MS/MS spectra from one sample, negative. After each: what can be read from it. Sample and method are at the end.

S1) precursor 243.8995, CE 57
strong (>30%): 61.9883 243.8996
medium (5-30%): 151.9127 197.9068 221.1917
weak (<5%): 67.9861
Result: Reads as inorganic or metal-containing ion. A better scan would help confirm this. tR 1.0 min.

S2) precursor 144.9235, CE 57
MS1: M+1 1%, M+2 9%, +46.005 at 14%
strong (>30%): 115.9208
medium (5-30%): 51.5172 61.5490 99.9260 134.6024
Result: Reads as inorganic or metal-containing ion. tR 1.0 min.

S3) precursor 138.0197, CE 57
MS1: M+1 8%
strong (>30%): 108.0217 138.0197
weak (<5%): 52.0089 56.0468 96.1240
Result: C6H4NO3-; most likely C6H5NO3 as [M-H]-. No structure assigned. tR 1.0 min.

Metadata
Source given for the study: Eggerthella lenta
Instrument: Thermo Q Exactive HF hybrid Orbitrap
Sample metadata: sample: HR_c_TP3i_3; strain: c; material: Bacterial culture supernatant; arg group: HR; chromatography: HILIC; ACQUITY UPLC BEH Amide (150 x 2.1mm,1.7um)
Title: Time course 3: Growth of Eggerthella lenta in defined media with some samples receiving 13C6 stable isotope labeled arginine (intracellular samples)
